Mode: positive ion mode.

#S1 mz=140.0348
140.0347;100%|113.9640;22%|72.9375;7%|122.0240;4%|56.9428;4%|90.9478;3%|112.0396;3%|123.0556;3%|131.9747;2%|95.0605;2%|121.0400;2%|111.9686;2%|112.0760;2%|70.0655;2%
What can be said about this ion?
Tentative composition C6H6NO3+. May be an in-source fragment.

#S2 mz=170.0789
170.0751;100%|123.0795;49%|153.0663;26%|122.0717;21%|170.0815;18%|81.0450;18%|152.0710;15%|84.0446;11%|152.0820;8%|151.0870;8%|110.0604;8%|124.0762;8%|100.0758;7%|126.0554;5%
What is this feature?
Small ions: 126.0554 C6H8NO2+, 122.0717 C6H8N3+, 100.0758 C5H10NO+. No formula scored well. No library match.

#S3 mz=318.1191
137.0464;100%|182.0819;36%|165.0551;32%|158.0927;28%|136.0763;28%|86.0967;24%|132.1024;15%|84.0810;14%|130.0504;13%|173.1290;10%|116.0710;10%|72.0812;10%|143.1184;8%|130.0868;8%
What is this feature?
Small ions: 158.0927 C6H12N3O2+, 143.1184 C7H15N2O+, 137.0464 C5H5N4O+, 136.0763 C8H10NO+, 132.1024 C6H14NO2+, 130.0868 C6H12NO2+, 130.0504 C5H8NO3+, 116.0710 C5H10NO2+, 86.0967 C5H12N+, 84.0810 C5H10N+, 72.0812 C4H10N+. Possible markers: 136.0763 (tyrosine immonium), 86.0967 (leucine or isoleucine immonium). No formula scored well. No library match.

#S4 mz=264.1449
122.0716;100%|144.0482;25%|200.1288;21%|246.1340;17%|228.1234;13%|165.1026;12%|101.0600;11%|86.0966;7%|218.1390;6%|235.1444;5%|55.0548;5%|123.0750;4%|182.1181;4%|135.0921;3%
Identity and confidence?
Tentative composition C11H22NO6+.

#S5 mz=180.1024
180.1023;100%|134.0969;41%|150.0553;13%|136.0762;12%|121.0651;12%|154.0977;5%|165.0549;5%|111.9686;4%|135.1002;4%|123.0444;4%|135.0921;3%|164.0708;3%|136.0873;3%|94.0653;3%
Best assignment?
Tentative composition C10H14NO2+. May be an in-source fragment. Estimated probability 0.86.
Peak assignments: 180.1023 = C10H14NO2+ (precursor); 164.0708 = C9H10NO2+; 150.0553 = C8H8NO2+; 136.0762 = C8H10NO+; 134.0969 = C9H12N+; 123.0444 = C7H7O2+; 121.0651 = C8H9O+; 94.0653 = C6H8N+

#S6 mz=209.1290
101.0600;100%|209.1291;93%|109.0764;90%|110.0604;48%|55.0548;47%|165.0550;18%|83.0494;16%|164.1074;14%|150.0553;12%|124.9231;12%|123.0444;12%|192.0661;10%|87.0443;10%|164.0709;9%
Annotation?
Tentative composition C11H17N2O2+. Estimated probability 0.84.
Peak assignments: 209.1291 = C11H17N2O2+ (precursor); 164.1074 = C10H14NO+; 164.0709 = C9H10NO2+; 150.0553 = C8H8NO2+; 123.0444 = C7H7O2+; 110.0604 = C6H8NO+; 109.0764 = C6H9N2+; 101.0600 = C5H9O2+; 87.0443 = C4H7O2+; 83.0494 = C5H7O+; 55.0548 = C4H7+

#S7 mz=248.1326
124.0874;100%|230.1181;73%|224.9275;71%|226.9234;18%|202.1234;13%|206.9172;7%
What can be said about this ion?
Composition C10H19N2O5+; not identified further. What was isolated is the M+1 isotope of that ion.

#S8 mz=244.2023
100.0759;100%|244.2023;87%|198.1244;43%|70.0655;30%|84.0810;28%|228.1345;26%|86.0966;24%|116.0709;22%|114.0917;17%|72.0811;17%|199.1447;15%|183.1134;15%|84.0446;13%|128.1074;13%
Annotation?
Tentative composition C12H26N3O2+. Estimated probability 0.74.
Peak assignments: 244.2023 = C12H26N3O2+ (precursor); 199.1447 = C10H19N2O2+; 128.1074 = C7H14NO+; 116.0709 = C5H10NO2+; 114.0917 = C6H12NO+; 100.0759 = C5H10NO+; 86.0966 = C5H12N+; 84.0810 = C5H10N+; 84.0446 = C4H6NO+; 72.0811 = C4H10N+; 70.0655 = C4H8N+

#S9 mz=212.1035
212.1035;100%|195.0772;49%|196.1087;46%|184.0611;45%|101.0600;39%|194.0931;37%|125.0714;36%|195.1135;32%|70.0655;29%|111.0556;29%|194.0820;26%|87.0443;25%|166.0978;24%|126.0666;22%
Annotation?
Likely formula C9H13N3O3 ([M+H]+, ion C9H14N3O3+). Estimated probability 0.84.
Peak assignments: 212.1035 = C9H14N3O3+ (precursor); 195.0772 = C9H11N2O3+; 194.0931 = C9H12N3O2+; 166.0978 = C8H12N3O+; 126.0666 = C5H8N3O+; 125.0714 = C6H9N2O+; 111.0556 = C5H7N2O+; 101.0600 = C5H9O2+; 87.0443 = C4H7O2+; 70.0655 = C4H8N+

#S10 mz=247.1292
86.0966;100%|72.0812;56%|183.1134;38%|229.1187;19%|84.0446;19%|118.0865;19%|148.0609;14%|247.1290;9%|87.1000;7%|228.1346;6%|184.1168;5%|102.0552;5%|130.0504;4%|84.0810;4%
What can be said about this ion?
Likely formula C10H18N2O5 ([M+H]+, ion C10H19N2O5+). Likely class: Carboxylic acids and derivatives. Estimated probability 1.00.
Peak assignments: 247.1290 = C10H19N2O5+ (precursor); 229.1187 = C10H17N2O4+; 183.1134 = C9H15N2O2+; 148.0609 = C5H10NO4+; 118.0865 = C5H12NO2+; 102.0552 = C4H8NO2+; 86.0966 = C5H12N+; 84.0446 = C4H6NO+; 72.0812 = C4H10N+
Ranked candidates for C10H18N2O5 [M+H]+: Ile-Asp, CCC(C)C(N)C(=O)NC(CC(=O)O)C(=O)O: 13%; Leu-Asp, CC(C)CC(N)C(=O)NC(CC(=O)O)C(=O)O: 11%; Asp-Ile, CCC(C)C(NC(=O)C(N)CC(=O)O)C(=O)O: 7%; not listed: 69%

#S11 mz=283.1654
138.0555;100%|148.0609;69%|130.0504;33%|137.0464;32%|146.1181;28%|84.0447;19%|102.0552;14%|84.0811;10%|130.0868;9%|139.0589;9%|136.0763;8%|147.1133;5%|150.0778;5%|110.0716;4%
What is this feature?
Small ions: 148.0609 C5H10NO4+, 146.1181 C7H16NO2+, 138.0555 C7H8NO2+, 136.0763 C8H10NO+, 130.0868 C6H12NO2+, 130.0504 C5H8NO3+, 102.0552 C4H8NO2+, 84.0811 C5H10N+, 84.0447 C4H6NO+. Possible markers: 84.0447 (glutamate or glutamine fragment). Tentative formulas, best first: C14H23N2O4+, score 0.37. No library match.

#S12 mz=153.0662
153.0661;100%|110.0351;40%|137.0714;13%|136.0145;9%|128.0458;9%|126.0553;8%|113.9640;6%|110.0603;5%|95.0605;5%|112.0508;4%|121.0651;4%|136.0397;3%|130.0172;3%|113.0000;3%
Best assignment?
Likely formula C7H8N2O2 ([M+H]+, ion C7H9N2O2+).

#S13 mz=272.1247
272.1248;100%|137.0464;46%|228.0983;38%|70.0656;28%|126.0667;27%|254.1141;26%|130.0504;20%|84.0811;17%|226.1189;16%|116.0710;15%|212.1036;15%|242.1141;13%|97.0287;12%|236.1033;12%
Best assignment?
Composition C11H18N3O5+; not identified further. Estimated probability 0.98.
Peak assignments: 272.1248 = C11H18N3O5+ (precursor); 254.1141 = C11H16N3O4+; 242.1141 = C10H16N3O4+; 236.1033 = C11H14N3O3+; 228.0983 = C9H14N3O4+; 226.1189 = C10H16N3O3+; 212.1036 = C9H14N3O3+; 130.0504 = C5H8NO3+; 126.0667 = C5H8N3O+; 116.0710 = C5H10NO2+; 97.0287 = C5H5O2+; 84.0811 = C5H10N+; 70.0656 = C4H8N+

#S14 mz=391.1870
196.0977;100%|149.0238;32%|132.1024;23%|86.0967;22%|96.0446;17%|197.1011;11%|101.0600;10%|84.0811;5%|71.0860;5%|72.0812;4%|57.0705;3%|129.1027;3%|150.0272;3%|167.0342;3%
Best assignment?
Tentative composition C20H27N2O6+. Estimated probability 0.51.
Peak assignments: 196.0977 = C10H14NO3+; 149.0238 = C8H5O3+; 132.1024 = C6H14NO2+; 101.0600 = C5H9O2+; 96.0446 = C5H6NO+; 86.0967 = C5H12N+; 84.0811 = C5H10N+; 72.0812 = C4H10N+; 71.0860 = C5H11+

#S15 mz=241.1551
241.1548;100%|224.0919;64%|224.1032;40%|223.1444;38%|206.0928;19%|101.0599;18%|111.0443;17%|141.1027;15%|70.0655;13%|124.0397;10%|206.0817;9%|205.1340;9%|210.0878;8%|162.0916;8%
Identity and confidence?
Tentative composition C12H21N2O3+. Estimated probability 0.81.
Peak assignments: 241.1548 = C12H21N2O3+ (precursor); 223.1444 = C12H19N2O2+; 205.1340 = C12H17N2O+; 162.0916 = C10H12NO+; 141.1027 = C7H13N2O+; 124.0397 = C6H6NO2+; 111.0443 = C6H7O2+; 101.0599 = C5H9O2+; 70.0655 = C4H8N+

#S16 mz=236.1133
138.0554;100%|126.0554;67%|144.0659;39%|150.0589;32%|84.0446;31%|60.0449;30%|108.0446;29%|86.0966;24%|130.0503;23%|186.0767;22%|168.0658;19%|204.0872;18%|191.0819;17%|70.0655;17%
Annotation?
[M+H]+ of C9H17NO6; probably Methyl 2-acetamido-2-deoxy-glucopyranoside, COC1OC(CO)C(O)C(O)C1NC(C)=O or a near isomer. Likely class: Organooxygen compounds. Estimated probability 0.79.
Peak assignments: 204.0872 = C8H14NO5+; 186.0767 = C8H12NO4+; 168.0658 = C8H10NO3+; 144.0659 = C6H10NO3+; 138.0554 = C7H8NO2+; 130.0503 = C5H8NO3+; 126.0554 = C6H8NO2+; 108.0446 = C6H6NO+; 86.0966 = C5H12N+; 84.0446 = C4H6NO+; 70.0655 = C4H8N+; 60.0449 = C2H6NO+
Ranked candidates for C9H17NO6 [M+H]+: Methyl 2-acetamido-2-deoxy-glucopyranoside, COC1OC(CO)C(O)C(O)C1NC(C)=O: 28%; COC1OC(CO)C(O)C(NC(C)=O)C1O: 4%; COC1OC(C(O)CO)C(O)C1NC(C)=O: 3%; not listed: 65%

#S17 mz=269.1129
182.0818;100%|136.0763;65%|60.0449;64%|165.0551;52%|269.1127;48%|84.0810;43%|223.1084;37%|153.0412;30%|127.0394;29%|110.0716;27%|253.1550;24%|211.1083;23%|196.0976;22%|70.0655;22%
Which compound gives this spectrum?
[M+H]+ of C12H16N2O5; probably Ser-Tyr, NC(CO)C(=O)NC(Cc1ccc(O)cc1)C(=O)O or a near isomer. Likely class: Carboxylic acids and derivatives. Estimated probability 0.83.
Peak assignments: 269.1127 = C12H17N2O5+ (precursor); 223.1084 = C11H15N2O3+; 211.1083 = C10H15N2O3+; 196.0976 = C10H14NO3+; 182.0818 = C9H12NO3+; 165.0551 = C9H9O3+; 136.0763 = C8H10NO+; 127.0394 = C6H7O3+; 84.0810 = C5H10N+; 70.0655 = C4H8N+; 60.0449 = C2H6NO+
Ranked candidates for C12H16N2O5 [M+H]+: Ser-Tyr, NC(CO)C(=O)NC(Cc1ccc(O)cc1)C(=O)O: 43%; not listed: 57%

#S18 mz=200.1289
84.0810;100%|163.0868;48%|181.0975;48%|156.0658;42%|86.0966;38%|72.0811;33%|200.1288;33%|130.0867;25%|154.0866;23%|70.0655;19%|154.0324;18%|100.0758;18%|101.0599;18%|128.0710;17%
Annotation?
Tentative composition C10H18NO3+. Estimated probability 0.76.
Peak assignments: 200.1288 = C10H18NO3+ (precursor); 156.0658 = C7H10NO3+; 154.0866 = C8H12NO2+; 130.0867 = C6H12NO2+; 128.0710 = C6H10NO2+; 101.0599 = C5H9O2+; 100.0758 = C5H10NO+; 86.0966 = C5H12N+; 84.0810 = C5H10N+; 72.0811 = C4H10N+; 70.0655 = C4H8N+

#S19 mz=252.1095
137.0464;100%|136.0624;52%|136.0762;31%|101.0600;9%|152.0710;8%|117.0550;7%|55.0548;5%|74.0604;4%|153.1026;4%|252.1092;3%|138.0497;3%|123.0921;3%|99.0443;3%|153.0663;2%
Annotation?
Tentatively Deoxyadenosine, Nc1ncnc2c1ncn2C1CC(O)C(CO)O1 (C10H13N5O3, [M+H]+). Likely class: Purine nucleosides. Estimated probability 0.54.
Peak assignments: 252.1092 = C10H14N5O3+ (precursor); 152.0710 = C8H10NO2+; 137.0464 = C5H5N4O+; 136.0762 = C8H10NO+; 136.0624 = C5H6N5+; 117.0550 = C5H9O3+; 101.0600 = C5H9O2+; 74.0604 = C3H8NO+; 55.0548 = C4H7+
Ranked candidates for C10H13N5O3 [M+H]+: Deoxyadenosine, Nc1ncnc2c1ncn2C1CC(O)C(CO)O1: 54%; cordycepin, Nc1ncnc2c1ncn2C1OC(CO)CC1O: 3%; not listed: 43%

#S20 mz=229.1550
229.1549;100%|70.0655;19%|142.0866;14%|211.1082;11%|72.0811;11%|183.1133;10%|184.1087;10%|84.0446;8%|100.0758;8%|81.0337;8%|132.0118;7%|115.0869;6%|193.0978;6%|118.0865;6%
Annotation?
Tentative composition C11H21N2O3+. Estimated probability 0.57.
Peak assignments: 229.1549 = C11H21N2O3+ (precursor); 183.1133 = C9H15N2O2+; 142.0866 = C7H12NO2+; 118.0865 = C5H12NO2+; 115.0869 = C5H11N2O+; 100.0758 = C5H10NO+; 84.0446 = C4H6NO+; 81.0337 = C5H5O+; 72.0811 = C4H10N+; 70.0655 = C4H8N+

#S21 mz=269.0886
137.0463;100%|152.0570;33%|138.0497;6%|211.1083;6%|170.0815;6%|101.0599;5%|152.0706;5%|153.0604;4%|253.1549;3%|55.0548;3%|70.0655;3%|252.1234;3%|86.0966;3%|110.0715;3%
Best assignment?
Tentatively Inosine, O=c1nc[nH]c2c1ncn2C1OC(CO)C(O)C1O (C10H12N4O5, [M+H]+). Likely class: Purine nucleosides. Estimated probability 0.68.
Peak assignments: 170.0815 = C8H12NO3+; 152.0706 = C8H10NO2+; 137.0463 = C5H5N4O+; 101.0599 = C5H9O2+
Ranked candidates for C10H12N4O5 [M+H]+: Inosine, O=c1nc[nH]c2c1ncn2C1OC(CO)C(O)C1O: 68%; Allopurinol riboside, OCC1OC(n2ncc3c(O)ncnc32)C(O)C1O: 4%; not listed: 28%

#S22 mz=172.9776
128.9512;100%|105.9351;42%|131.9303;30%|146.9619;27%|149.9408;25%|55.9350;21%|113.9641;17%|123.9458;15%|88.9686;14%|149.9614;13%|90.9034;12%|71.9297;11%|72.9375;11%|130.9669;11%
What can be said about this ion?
Likely inorganic or metal-containing ion. Estimated probability 0.80.

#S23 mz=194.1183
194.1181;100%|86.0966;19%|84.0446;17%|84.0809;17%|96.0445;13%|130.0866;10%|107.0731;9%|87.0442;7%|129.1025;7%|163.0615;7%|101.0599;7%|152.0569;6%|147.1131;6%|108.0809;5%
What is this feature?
Likely formula C11H15NO2 ([M+H]+, ion C11H16NO2+). Estimated probability 0.77.
Peak assignments: 194.1181 = C11H16NO2+ (precursor); 130.0866 = C6H12NO2+; 108.0809 = C7H10N+; 107.0731 = C7H9N+•; 101.0599 = C5H9O2+; 96.0445 = C5H6NO+; 87.0442 = C4H7O2+; 86.0966 = C5H12N+; 84.0809 = C5H10N+; 84.0446 = C4H6NO+

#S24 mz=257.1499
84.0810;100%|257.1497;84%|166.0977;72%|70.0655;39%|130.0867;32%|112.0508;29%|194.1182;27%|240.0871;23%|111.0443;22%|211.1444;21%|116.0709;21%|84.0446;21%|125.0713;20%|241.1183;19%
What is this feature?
Likely formula C12H20N2O4 ([M+H]+, ion C12H21N2O4+). Likely class: Carboxylic acids and derivatives. Estimated probability 0.87.
Peak assignments: 257.1497 = C12H21N2O4+ (precursor); 241.1183 = C11H17N2O4+; 211.1444 = C11H19N2O2+; 194.1182 = C11H16NO2+; 130.0867 = C6H12NO2+; 125.0713 = C6H9N2O+; 116.0709 = C5H10NO2+; 111.0443 = C6H7O2+; 84.0810 = C5H10N+; 84.0446 = C4H6NO+; 70.0655 = C4H8N+
Ranked candidates for C12H20N2O4 [M+H]+: 2-amino-6-(3-prop-2-ynoxypropanoylamino)hexanoic acid, C#CCOCCC(=O)NCCCCC(N)C(=O)O: 23%; NC(CCCCNC(=O)C1CCC(=O)C1)C(=O)O: 5%; not listed: 72%

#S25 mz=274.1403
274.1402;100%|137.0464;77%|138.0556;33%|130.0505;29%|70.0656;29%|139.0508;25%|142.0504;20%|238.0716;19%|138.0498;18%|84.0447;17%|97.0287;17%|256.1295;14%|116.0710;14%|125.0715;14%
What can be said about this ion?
Tentative composition C11H20N3O5+. Another ion of the same compound would help confirm this. Estimated probability 0.82.
Peak assignments: 274.1402 = C11H20N3O5+ (precursor); 256.1295 = C11H18N3O4+; 142.0504 = C6H8NO3+; 139.0508 = C6H7N2O2+; 138.0556 = C7H8NO2+; 130.0505 = C5H8NO3+; 125.0715 = C6H9N2O+; 116.0710 = C5H10NO2+; 97.0287 = C5H5O2+; 84.0447 = C4H6NO+; 70.0656 = C4H8N+

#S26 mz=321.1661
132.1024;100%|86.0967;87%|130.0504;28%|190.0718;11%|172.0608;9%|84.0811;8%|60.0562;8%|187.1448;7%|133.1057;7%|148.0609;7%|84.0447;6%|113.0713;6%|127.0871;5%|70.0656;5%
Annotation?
Tentative formulas, best first: C13H25N2O7+, score 0.59. The first would be C13H24N2O7 as [M+H]+. Assuming C13H25N2O7+: fragment formulas: 190.0718 C7H12NO5+, 187.1448 C9H19N2O2+, 172.0608 C7H10NO4+, 148.0609 C5H10NO4+, 132.1024 C6H14NO2+, 130.0504 C5H8NO3+, 127.0871 C6H11N2O+, 113.0713 C5H9N2O+, 86.0967 C5H12N+, 84.0811 C5H10N+, 84.0447 C4H6NO+, 70.0656 C4H8N+. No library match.

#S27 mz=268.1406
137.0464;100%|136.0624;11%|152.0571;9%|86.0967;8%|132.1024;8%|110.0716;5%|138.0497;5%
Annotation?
Likely formula C11H17N5O3 ([M+H]+, ion C11H18N5O3+). Likely class: Carboxylic acids and derivatives. Estimated probability 0.89.
Peak assignments: 152.0571 = C5H6N5O+; 137.0464 = C5H5N4O+; 136.0624 = C5H6N5+; 132.1024 = C6H14NO2+; 110.0716 = C5H8N3+; 86.0967 = C5H12N+

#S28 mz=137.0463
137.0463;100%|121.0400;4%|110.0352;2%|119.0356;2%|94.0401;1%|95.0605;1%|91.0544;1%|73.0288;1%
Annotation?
Composition C5H5N4O+; not identified further. May be an in-source fragment.

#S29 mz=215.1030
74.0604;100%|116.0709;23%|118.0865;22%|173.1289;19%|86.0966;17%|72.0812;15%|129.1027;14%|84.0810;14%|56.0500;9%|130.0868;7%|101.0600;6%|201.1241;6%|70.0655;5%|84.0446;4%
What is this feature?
Likely formula C9H14N2O4 ([M+H]+, ion C9H15N2O4+). Likely class: Carboxylic acids and derivatives. Estimated probability 0.75.
Peak assignments: 130.0868 = C6H12NO2+; 129.1027 = C6H13N2O+; 118.0865 = C5H12NO2+; 116.0709 = C5H10NO2+; 101.0600 = C5H9O2+; 86.0966 = C5H12N+; 84.0810 = C5H10N+; 84.0446 = C4H6NO+; 74.0604 = C3H8NO+; 72.0812 = C4H10N+; 70.0655 = C4H8N+; 56.0500 = C3H6N+
